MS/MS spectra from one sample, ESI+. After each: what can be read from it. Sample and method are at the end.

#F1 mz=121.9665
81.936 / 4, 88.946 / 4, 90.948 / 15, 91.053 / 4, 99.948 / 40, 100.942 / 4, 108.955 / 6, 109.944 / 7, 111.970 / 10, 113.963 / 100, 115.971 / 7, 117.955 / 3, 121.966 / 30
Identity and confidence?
Reads as inorganic or metal-containing ion. (p = 0.80). Retention 247 s.

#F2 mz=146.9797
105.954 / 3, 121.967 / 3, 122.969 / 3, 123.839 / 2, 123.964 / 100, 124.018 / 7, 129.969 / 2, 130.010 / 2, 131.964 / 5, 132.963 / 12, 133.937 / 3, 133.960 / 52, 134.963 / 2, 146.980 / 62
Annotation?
Reads as inorganic or metal-containing ion. (p = 0.80). Retention 247 s.

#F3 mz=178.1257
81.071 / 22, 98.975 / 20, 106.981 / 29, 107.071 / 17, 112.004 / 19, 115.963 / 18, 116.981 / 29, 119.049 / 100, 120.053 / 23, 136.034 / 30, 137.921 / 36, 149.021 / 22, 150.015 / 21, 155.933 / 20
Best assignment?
Not annotated. Retention 248 s.

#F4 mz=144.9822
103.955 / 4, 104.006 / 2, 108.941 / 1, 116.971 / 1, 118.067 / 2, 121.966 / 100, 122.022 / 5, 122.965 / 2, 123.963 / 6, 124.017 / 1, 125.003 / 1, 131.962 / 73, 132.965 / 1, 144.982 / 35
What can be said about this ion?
Reads as inorganic or metal-containing ion. (p = 0.80). Retention 248 s.

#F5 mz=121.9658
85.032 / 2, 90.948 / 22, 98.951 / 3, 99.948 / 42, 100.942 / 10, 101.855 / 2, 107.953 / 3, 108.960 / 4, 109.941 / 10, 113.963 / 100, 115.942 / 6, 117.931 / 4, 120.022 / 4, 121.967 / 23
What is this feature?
Reads as inorganic or metal-containing ion. (p = 0.80). Retention 249 s.

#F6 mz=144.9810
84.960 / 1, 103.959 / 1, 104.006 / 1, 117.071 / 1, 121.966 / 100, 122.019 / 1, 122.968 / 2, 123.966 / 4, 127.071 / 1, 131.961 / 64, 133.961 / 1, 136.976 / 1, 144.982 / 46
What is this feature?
Reads as inorganic or metal-containing ion. (p = 0.80). Retention 249 s.

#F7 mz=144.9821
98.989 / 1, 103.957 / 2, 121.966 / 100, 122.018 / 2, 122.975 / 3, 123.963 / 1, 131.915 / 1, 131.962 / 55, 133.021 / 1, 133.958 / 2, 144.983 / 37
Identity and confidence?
Reads as inorganic or metal-containing ion. (p = 0.80). Retention 250 s.

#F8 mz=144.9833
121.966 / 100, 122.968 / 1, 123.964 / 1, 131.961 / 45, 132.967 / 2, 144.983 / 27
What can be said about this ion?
Best ion formula, uncertain: C5H2N2NaS+. The call may need more than this one scan. Some main peaks are unassigned, so the spectrum may be mixed. Retention 252 s.

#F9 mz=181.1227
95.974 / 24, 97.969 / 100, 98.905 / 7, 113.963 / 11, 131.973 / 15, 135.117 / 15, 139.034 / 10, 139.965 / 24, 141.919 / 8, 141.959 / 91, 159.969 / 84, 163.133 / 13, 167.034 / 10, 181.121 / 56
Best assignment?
Best ion formula, uncertain: C11H17O2+. This scan alone may not settle the call. Some main peaks are unassigned, so the spectrum may be mixed. Retention 252 s.

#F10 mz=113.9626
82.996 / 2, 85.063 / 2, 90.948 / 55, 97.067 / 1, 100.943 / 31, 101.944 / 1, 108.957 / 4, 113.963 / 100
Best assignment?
Reads as inorganic or metal-containing ion. (p = 0.80). Retention 253 s.

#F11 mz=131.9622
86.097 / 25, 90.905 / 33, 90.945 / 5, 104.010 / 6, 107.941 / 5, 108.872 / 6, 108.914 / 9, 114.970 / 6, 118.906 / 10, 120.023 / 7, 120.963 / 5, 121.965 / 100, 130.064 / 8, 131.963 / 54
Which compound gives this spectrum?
Reads as inorganic or metal-containing ion. (p = 0.80). Retention 253 s.

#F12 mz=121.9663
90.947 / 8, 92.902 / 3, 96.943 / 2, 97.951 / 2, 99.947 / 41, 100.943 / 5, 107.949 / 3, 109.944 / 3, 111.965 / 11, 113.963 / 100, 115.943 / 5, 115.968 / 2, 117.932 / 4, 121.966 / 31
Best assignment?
Reads as inorganic or metal-containing ion. (p = 0.80). Retention 254 s.

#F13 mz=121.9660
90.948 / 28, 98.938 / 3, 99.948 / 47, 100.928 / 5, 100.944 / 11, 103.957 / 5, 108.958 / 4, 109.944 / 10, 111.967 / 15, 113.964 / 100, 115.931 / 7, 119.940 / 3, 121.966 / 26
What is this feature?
Reads as inorganic or metal-containing ion. (p = 0.80). Retention 255 s.

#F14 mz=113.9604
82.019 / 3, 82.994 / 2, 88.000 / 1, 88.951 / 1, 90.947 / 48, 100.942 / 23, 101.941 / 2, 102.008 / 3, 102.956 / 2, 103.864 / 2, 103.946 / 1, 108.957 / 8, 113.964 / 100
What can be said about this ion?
Reads as inorganic or metal-containing ion. (p = 0.80). Retention 255 s.

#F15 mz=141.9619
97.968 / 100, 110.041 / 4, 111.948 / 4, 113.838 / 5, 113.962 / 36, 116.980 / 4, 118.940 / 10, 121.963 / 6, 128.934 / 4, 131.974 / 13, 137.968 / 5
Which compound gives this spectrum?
Reads as inorganic or metal-containing ion. (p = 0.80). Retention 255 s.

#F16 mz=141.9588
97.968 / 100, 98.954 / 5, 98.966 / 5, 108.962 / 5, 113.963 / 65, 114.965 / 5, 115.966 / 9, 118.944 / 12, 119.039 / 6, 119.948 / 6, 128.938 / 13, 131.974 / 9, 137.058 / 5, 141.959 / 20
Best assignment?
Reads as inorganic or metal-containing ion. (p = 0.80). Retention 256 s.

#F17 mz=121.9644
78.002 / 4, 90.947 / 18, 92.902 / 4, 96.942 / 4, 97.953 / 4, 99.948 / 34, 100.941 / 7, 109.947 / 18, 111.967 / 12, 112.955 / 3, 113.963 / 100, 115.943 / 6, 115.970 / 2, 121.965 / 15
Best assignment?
Reads as inorganic or metal-containing ion. (p = 0.80). Retention 256 s.

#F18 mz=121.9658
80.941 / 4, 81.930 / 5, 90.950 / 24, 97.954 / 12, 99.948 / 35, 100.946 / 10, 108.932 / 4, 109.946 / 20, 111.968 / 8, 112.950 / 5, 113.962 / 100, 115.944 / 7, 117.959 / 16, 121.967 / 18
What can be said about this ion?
Reads as inorganic or metal-containing ion. (p = 0.80). Retention 256 s.

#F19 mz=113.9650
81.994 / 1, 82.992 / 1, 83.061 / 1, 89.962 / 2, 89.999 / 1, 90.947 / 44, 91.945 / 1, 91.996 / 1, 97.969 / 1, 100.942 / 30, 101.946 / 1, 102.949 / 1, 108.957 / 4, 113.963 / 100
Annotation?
Probably not a sample metabolite as such: iron adduct ion, FeC2H4NO+. (p = 0.96). Retention 257 s.

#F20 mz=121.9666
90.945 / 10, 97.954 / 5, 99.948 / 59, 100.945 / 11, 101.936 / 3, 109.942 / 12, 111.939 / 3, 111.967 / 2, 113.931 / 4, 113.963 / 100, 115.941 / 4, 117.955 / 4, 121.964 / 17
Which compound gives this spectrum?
Reads as inorganic or metal-containing ion. (p = 0.80). Retention 257 s.

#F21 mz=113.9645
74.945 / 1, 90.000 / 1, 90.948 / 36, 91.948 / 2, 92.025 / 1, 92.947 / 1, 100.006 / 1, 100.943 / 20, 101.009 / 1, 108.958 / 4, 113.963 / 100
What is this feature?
Probably not a sample metabolite as such: iron adduct ion, FeC2H4NO+. (p = 0.96). Retention 258 s.

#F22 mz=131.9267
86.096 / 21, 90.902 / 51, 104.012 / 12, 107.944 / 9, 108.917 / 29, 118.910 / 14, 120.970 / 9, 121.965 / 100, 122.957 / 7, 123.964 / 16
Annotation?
Reads as inorganic or metal-containing ion. (p = 0.80). Retention 258 s.

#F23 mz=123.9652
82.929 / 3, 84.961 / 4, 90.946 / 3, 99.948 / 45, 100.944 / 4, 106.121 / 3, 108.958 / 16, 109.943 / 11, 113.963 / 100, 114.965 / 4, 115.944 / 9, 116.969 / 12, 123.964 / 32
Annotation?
Reads as inorganic or metal-containing ion. (p = 0.80). Retention 259 s.

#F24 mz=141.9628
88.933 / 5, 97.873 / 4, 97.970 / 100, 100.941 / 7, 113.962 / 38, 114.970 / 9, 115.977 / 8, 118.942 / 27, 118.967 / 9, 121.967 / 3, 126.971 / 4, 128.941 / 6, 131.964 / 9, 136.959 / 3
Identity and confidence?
Reads as inorganic or metal-containing ion. (p = 0.80). Retention 259 s.

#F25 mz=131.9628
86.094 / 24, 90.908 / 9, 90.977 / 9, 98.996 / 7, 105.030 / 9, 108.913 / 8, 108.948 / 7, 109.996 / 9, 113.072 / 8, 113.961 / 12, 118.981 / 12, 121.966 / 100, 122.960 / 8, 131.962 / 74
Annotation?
Reads as inorganic or metal-containing ion. This scan alone may not settle the call. (p = 0.67). Retention 260 s.

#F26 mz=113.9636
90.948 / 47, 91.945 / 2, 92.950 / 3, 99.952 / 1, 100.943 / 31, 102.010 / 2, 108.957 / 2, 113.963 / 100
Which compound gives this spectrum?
Reads as inorganic or metal-containing ion. (p = 0.80). Retention 261 s.

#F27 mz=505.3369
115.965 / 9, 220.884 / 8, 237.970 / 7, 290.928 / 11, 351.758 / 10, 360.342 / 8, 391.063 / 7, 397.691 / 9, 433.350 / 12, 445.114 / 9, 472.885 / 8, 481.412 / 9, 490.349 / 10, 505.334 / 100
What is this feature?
Best ion formula, uncertain: C26H49O9+. This scan alone may not settle the call. Retention 262 s.

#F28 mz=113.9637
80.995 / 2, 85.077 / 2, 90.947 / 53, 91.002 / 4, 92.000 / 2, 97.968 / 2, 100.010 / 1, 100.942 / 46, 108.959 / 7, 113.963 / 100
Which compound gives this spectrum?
Reads as inorganic or metal-containing ion. (p = 0.80). Retention 264 s.

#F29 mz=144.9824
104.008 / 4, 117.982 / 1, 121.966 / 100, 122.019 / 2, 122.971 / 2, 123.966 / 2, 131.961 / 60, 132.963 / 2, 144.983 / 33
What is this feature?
Reads as inorganic or metal-containing ion. (p = 0.80). Retention 265 s.

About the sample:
Instrument: maXis
Study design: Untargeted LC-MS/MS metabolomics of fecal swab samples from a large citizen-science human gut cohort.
Run type: blank
Project: AmericanGut3K dataset
